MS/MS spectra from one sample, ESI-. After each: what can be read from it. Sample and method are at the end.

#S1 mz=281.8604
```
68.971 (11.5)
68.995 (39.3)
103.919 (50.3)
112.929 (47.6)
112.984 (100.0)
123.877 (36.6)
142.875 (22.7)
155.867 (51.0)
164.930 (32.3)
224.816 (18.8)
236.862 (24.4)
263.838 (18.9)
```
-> Reads as inorganic or metal-containing ion. The spectrum may be mixed. Observed at 1.8 min. CE 40.

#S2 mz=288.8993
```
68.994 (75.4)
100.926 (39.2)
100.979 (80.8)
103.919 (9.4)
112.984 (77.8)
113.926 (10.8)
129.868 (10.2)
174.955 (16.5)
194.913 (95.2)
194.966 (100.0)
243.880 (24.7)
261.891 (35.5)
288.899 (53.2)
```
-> Reads as inorganic or metal-containing ion. The spectrum may be mixed. Observed at 1.8 min. CE 40.

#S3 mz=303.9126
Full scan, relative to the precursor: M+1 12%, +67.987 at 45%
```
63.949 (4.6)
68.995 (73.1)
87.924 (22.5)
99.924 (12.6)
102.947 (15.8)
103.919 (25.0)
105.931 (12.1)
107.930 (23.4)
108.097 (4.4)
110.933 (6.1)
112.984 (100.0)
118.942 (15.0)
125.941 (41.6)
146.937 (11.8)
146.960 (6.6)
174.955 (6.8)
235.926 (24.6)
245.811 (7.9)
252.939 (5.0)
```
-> Reads as inorganic or metal-containing ion. Observed at 1.8 min. CE 40.

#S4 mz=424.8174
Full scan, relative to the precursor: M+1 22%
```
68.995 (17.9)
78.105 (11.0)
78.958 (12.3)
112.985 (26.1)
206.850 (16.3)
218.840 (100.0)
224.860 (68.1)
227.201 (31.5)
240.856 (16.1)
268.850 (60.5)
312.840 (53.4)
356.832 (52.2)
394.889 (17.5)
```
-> Reads as inorganic or metal-containing ion. Observed at 1.8 min. CE 40.

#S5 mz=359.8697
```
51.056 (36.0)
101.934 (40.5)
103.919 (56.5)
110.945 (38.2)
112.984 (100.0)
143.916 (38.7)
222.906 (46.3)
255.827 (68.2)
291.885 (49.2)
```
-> Reads as inorganic or metal-containing ion. The spectrum may be mixed. Observed at 1.8 min. CE 40.

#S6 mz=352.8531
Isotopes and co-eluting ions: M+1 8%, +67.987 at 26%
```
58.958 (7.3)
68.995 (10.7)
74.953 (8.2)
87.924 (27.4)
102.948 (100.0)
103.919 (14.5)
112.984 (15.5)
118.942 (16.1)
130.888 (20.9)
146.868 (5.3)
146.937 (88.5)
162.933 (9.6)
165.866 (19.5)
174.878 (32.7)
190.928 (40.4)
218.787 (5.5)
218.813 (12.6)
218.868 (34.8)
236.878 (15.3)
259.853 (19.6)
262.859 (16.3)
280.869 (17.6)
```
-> Reads as inorganic or metal-containing ion. Observed at 1.8 min. CE 40.

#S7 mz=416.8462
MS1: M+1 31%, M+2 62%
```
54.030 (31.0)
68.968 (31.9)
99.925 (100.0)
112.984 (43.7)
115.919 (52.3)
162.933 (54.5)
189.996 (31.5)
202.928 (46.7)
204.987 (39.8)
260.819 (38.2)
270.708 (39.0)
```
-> Reads as inorganic or metal-containing ion. Observed at 1.8 min. CE 40.

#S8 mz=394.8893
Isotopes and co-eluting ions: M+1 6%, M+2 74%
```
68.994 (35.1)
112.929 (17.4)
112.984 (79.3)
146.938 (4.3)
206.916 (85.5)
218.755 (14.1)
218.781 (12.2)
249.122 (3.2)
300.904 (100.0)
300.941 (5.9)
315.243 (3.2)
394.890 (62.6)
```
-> Reads as inorganic or metal-containing ion. Observed at 1.8 min. CE 40.

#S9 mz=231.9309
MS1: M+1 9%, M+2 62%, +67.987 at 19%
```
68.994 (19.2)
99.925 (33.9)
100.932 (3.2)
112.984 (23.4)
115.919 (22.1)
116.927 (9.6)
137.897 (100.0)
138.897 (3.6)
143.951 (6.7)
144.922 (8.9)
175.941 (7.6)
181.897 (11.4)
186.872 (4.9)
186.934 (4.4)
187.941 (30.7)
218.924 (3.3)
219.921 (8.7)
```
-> Reads as inorganic or metal-containing ion. Observed at 1.8 min. CE 40.

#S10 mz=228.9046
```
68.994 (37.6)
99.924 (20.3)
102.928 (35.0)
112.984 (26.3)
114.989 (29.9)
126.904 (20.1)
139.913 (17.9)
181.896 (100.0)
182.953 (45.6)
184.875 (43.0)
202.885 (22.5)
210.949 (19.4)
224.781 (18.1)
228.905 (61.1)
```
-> Reads as inorganic or metal-containing ion. The spectrum may be mixed. Observed at 1.8 min. CE 40.

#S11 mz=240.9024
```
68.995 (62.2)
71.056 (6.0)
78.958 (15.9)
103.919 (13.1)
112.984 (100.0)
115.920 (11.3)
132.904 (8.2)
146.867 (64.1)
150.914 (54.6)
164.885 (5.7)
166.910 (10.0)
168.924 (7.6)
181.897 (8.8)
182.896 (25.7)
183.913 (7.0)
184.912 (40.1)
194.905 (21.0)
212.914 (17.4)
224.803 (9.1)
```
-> Reads as inorganic or metal-containing ion. The spectrum may be mixed. Observed at 1.8 min. CE 40.

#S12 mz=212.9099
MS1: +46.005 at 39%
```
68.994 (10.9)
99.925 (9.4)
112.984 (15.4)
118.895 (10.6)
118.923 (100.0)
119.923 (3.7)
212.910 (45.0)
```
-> Reads as inorganic or metal-containing ion. Observed at 1.8 min. CE 40.

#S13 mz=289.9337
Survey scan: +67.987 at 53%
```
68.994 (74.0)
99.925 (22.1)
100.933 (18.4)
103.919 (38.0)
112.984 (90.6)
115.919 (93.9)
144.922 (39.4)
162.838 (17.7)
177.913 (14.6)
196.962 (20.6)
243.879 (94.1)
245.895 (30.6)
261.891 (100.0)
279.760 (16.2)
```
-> Reads as inorganic or metal-containing ion. Observed at 1.8 min. CE 40.

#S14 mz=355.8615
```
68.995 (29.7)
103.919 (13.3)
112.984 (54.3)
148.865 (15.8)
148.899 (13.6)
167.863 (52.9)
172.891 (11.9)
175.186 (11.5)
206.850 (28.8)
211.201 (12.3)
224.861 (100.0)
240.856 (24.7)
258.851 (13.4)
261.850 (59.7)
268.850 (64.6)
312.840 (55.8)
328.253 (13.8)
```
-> Reads as inorganic or metal-containing ion. The spectrum may be mixed. Observed at 1.8 min. CE 40.

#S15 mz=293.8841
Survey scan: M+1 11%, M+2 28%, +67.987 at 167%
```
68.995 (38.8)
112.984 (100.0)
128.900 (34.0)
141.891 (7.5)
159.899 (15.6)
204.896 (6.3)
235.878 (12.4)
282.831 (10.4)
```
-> Reads as inorganic or metal-containing ion. Observed at 1.8 min. CE 40.

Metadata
Organism: Edwardsiella tarda
Mass spectrometer: Agilent 6470A
This injection: treatment: exogenous L-arginine; strain: ATCC 15947; time: 5 h; medium: M9 minimal medium; material: Bacterial cells; sample source: Wild-type
Data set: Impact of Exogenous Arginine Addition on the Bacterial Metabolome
